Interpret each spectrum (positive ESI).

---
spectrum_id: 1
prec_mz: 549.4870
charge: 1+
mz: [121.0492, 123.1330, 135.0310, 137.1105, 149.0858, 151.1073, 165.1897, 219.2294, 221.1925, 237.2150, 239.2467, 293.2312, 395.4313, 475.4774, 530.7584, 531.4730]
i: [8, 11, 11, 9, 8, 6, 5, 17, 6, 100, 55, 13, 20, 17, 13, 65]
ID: Ion formula C35H65O4+; adduct and structure open. This scan alone may not settle the call. Observed at 887 s.

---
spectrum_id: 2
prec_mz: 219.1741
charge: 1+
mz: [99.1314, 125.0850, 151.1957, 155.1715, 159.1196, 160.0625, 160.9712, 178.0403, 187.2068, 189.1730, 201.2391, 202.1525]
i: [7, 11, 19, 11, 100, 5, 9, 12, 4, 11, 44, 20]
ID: Best ion formula, uncertain: C15H23O+. This scan alone may not settle the call. Some main peaks are unassigned, so the spectrum may be mixed. Observed at 881 s.

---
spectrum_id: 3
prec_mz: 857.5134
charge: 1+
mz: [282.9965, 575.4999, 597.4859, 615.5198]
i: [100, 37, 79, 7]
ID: C43H79NaO13P+; most likely C43H79O13P as [M+Na]+. No structure assigned. This scan alone may not settle the call. Observed at 918 s.
Peaks:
  282.9965 C9H9NaO7P+
  575.4999 C35H68NaO4+
  615.5198 C36H71O7+

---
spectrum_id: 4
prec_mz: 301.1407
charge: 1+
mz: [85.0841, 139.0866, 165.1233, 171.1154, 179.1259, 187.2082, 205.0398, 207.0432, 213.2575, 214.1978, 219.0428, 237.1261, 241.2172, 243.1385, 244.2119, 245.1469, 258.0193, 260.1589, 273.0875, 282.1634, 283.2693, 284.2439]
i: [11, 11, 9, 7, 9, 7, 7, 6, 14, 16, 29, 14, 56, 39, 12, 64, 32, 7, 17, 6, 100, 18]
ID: Best ion formula, uncertain: C16H22NaO4+. This scan alone may not settle the call. Some main peaks are unassigned, so the spectrum may be mixed. Observed at 901 s.

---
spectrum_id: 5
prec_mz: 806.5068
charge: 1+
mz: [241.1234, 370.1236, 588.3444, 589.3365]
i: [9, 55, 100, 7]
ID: C48H69N3NaO6+; most likely C48H69N3O6 as [M+Na]+. No structure assigned. This scan alone may not settle the call. Observed at 866 s.
Peaks:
  370.1236 C27H16NO+
Chance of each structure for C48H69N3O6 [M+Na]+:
  Irganox 3114, CC(C)(C)c1cc(Cn2c(=O)n(Cc3cc(C(C)(C)C)c(O)c(C(C)(C)C)c3)c(=O)n(Cc3cc(C(C)(C)C)c(O)c(C(C)(C)C)c3)c2=O)cc(C(C)(C)C)c1O (0.30)
  something else (0.70)

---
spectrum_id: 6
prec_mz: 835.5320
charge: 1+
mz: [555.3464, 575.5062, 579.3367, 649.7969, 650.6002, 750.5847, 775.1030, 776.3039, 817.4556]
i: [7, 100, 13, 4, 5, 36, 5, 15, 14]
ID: Best ion formula, uncertain: C43H80O13P+. Observed at 919 s.

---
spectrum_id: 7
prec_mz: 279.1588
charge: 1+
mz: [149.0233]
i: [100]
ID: C16H23O4+; most likely C16H22O4 as [M+H]+. No structure assigned. This scan alone may not settle the call. Observed at 851 s.
Peaks:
  149.0233 C8H5O3+
Chance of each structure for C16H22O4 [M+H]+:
  Dibutyl phthalate, CCCCOC(=O)c1ccccc1C(=O)OCCCC (0.27)
  Diisobutyl phthalate, CC(C)COC(=O)c1ccccc1C(=O)OCC(C)C (0.06)
  Octyl hydrogen phthalate, CCCCCCCCOC(=O)c1ccccc1C(=O)O (0.06)
  something else (0.61)

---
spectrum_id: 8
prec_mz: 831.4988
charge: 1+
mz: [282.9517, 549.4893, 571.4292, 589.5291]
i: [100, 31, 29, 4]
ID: Best ion formula, uncertain: C41H77NaO13P+. This scan alone may not settle the call. Observed at 891 s.

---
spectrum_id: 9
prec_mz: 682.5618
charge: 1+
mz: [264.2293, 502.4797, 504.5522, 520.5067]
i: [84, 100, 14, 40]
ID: Best ion formula, uncertain: C40H76NO7+. This scan alone may not settle the call. Observed at 860 s.

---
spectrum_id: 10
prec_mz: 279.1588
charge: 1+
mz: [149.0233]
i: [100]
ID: C16H23O4+; most likely C16H22O4 as [M+H]+. No structure assigned. Observed at 883 s.
Peaks:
  149.0233 C8H5O3+
Chance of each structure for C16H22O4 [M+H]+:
  Dibutyl phthalate, CCCCOC(=O)c1ccccc1C(=O)OCCCC (0.30)
  Diisobutyl phthalate, CC(C)COC(=O)c1ccccc1C(=O)OCC(C)C (0.11)
  MEHP, CCCCC(CC)COC(=O)c1ccccc1C(=O)O (0.07)
  Octyl hydrogen phthalate, CCCCCCCCOC(=O)c1ccccc1C(=O)O (0.05)
  something else (0.47)

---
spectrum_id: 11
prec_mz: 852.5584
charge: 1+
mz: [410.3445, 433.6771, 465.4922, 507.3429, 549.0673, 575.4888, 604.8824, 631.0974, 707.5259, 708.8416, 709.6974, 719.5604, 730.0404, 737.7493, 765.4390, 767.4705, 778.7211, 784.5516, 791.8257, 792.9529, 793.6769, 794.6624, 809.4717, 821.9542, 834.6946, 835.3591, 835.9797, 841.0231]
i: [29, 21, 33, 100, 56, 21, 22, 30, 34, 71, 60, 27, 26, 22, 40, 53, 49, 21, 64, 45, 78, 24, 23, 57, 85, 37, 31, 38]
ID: Best ion formula, uncertain: C43H83NO13P+. This ion alone may not settle the call. Some main peaks are unassigned, so the spectrum may be mixed. Observed at 918 s.

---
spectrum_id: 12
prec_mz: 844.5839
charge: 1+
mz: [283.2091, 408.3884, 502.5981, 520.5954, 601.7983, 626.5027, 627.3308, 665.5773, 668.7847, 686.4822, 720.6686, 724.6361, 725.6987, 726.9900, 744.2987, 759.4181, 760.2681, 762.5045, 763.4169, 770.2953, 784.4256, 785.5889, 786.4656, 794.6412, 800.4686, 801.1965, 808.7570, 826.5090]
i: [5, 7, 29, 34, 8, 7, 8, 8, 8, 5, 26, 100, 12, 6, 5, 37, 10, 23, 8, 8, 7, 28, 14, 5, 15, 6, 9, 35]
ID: Best ion formula, uncertain: C49H83NO8P+. Some main peaks are unassigned, so the spectrum may be mixed. Observed at 875 s.

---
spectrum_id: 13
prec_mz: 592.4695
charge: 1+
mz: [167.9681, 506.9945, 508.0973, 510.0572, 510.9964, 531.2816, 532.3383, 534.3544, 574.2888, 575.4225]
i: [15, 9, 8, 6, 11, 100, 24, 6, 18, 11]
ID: Ion formula C32H67NO6P+; adduct and structure open. This scan alone may not settle the call. Some main peaks are unassigned, so the spectrum may be mixed. Observed at 895 s.

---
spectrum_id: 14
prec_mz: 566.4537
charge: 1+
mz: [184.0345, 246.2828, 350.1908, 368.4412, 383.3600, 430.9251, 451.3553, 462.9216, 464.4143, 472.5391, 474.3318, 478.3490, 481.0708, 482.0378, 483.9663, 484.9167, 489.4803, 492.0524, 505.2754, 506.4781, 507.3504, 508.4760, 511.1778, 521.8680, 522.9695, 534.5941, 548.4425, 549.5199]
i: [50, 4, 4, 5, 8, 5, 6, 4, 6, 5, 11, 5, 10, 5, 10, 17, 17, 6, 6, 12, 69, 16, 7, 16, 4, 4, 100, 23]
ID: Ion formula C30H65NO6P+; adduct and structure open. This scan alone may not settle the call. Observed at 886 s.

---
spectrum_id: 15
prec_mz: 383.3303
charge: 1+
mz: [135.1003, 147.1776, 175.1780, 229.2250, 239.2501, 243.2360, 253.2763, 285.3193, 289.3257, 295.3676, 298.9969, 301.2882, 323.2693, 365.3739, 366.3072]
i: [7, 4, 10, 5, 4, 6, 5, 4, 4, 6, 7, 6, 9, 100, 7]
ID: Best ion formula, uncertain: C27H43O+. This scan alone may not settle the call. Observed at 850 s.

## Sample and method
Species: Homo sapiens
Instrument: LTQ Velos ETD
Material: blood plasma
Method: LC-MS/MS lipidomics positive mode
Clinical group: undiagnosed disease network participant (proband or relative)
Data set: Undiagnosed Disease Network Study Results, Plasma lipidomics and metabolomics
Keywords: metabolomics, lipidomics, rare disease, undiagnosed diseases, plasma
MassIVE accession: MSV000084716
